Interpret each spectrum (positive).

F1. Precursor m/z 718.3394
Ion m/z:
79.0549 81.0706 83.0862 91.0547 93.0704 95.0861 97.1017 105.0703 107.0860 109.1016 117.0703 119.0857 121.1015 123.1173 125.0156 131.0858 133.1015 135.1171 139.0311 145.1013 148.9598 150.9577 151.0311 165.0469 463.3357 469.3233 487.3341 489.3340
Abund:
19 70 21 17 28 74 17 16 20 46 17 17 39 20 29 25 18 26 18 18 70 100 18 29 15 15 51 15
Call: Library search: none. Formula: undetermined. By mass alone: 145.1013 C11H13+, 135.1171 C10H15+, 133.1015 C10H13+, 131.0858 C10H11+, 123.1173 C9H15+, 121.1015 C9H13+, 119.0857 C9H11+, 117.0703 C9H9+, 109.1016 C8H13+, 107.0860 C8H11+, 105.0703 C8H9+, 97.1017 C7H13+, 95.0861 C7H11+, 93.0704 C7H9+, 91.0547 C7H7+, 83.0862 C6H11+, 81.0706 C6H9+, 79.0549 C6H7+. Possible markers: 91.0547 (benzyl or tropylium). Elutes at 10.9 min.

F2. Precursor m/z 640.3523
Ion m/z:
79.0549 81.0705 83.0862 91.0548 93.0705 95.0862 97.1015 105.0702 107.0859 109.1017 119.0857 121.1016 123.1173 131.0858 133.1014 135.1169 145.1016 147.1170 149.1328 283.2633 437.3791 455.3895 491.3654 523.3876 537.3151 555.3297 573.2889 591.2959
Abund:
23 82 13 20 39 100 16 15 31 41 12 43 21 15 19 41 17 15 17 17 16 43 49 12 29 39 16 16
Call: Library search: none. Formula: undetermined. By mass alone: 149.1328 C11H17+, 147.1170 C11H15+, 145.1016 C11H13+, 135.1169 C10H15+, 133.1014 C10H13+, 131.0858 C10H11+, 123.1173 C9H15+, 121.1016 C9H13+, 119.0857 C9H11+, 109.1017 C8H13+, 107.0859 C8H11+, 105.0702 C8H9+, 97.1015 C7H13+, 95.0862 C7H11+, 93.0705 C7H9+, 91.0548 C7H7+, 83.0862 C6H11+, 81.0705 C6H9+, 79.0549 C6H7+. Possible markers: 91.0548 (benzyl or tropylium). Elutes at 11.0 min.

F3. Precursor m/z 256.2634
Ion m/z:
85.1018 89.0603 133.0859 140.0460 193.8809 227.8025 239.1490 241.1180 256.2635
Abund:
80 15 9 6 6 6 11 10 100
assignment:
[C6H13+ loss of C10H21NO] - - - - - - - [C16H34NO+ precursor]
Call: Composition C16H34NO+; not identified further. This scan alone may not settle the call. (p = 0.90). Elutes at 11.0 min.

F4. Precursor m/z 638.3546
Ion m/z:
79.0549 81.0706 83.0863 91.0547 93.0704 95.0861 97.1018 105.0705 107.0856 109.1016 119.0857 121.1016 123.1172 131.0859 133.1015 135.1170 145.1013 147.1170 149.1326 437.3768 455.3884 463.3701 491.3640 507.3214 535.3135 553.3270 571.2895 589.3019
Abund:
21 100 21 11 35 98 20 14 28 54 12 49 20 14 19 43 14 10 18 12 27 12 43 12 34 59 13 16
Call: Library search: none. Formula candidates: C33H52NO11+ (95% of fragment height). By mass alone: 149.1326 C11H17+, 147.1170 C11H15+, 145.1013 C11H13+, 135.1170 C10H15+, 133.1015 C10H13+, 131.0859 C10H11+, 123.1172 C9H15+, 121.1016 C9H13+, 119.0857 C9H11+, 109.1016 C8H13+, 107.0856 C8H11+, 105.0705 C8H9+, 97.1018 C7H13+, 95.0861 C7H11+, 93.0704 C7H9+, 91.0547 C7H7+, 83.0863 C6H11+, 81.0706 C6H9+, 79.0549 C6H7+. Elutes at 11.0 min.

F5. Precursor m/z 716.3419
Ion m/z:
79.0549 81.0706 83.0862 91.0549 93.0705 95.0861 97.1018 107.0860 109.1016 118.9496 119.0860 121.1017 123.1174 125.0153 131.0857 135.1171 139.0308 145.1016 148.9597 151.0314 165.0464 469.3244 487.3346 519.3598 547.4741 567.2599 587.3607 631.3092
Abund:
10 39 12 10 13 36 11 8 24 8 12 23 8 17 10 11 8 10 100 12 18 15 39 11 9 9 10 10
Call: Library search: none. Formula: undetermined. By mass alone: 145.1016 C11H13+, 135.1171 C10H15+, 131.0857 C10H11+, 123.1174 C9H15+, 121.1017 C9H13+, 119.0860 C9H11+, 109.1016 C8H13+, 107.0860 C8H11+, 97.1018 C7H13+, 95.0861 C7H11+, 93.0705 C7H9+, 91.0549 C7H7+, 83.0862 C6H11+, 81.0706 C6H9+, 79.0549 C6H7+. Elutes at 11.0 min.

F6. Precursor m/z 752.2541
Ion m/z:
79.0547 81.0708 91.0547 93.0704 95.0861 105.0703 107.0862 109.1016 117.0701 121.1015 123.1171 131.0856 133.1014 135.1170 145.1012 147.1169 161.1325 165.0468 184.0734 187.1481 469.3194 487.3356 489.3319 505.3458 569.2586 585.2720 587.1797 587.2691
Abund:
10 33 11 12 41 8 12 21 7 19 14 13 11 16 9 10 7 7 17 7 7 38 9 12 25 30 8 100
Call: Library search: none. Formula: undetermined. By mass alone: 135.1170 C10H15+, 133.1014 C10H13+, 131.0856 C10H11+, 123.1171 C9H15+, 121.1015 C9H13+, 117.0701 C9H9+, 109.1016 C8H13+, 107.0862 C8H11+, 105.0703 C8H9+, 95.0861 C7H11+, 93.0704 C7H9+, 91.0547 C7H7+, 79.0547 C6H7+. Elutes at 11.0 min.

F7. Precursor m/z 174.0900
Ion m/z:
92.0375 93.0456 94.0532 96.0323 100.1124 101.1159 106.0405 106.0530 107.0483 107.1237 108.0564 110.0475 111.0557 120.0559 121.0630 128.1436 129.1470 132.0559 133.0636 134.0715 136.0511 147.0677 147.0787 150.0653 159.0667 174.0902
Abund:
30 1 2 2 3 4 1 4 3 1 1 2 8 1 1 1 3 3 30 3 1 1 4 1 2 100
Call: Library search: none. Formula: undetermined. Neutral losses: HCN to 147.0787. By mass alone: 159.0667 C8H7N4+, 134.0715 C7H8N3+, 132.0559 C7H6N3+. Elutes at 11.0 min.

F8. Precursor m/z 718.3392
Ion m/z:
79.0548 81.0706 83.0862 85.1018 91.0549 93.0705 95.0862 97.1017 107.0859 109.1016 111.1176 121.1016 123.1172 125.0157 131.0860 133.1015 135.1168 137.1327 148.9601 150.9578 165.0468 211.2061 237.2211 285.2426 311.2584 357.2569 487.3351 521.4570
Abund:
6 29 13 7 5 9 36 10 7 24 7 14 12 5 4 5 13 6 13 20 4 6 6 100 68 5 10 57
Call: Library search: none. Formula: undetermined. By mass alone: 137.1327 C10H17+, 123.1172 C9H15+, 121.1016 C9H13+, 111.1176 C8H15+, 109.1016 C8H13+, 107.0859 C8H11+, 97.1017 C7H13+, 95.0862 C7H11+, 93.0705 C7H9+, 85.1018 C6H13+, 83.0862 C6H11+, 81.0706 C6H9+, 79.0548 C6H7+. Elutes at 11.0 min.

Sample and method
Instrument: Q Exactive
Run type: blank
Study: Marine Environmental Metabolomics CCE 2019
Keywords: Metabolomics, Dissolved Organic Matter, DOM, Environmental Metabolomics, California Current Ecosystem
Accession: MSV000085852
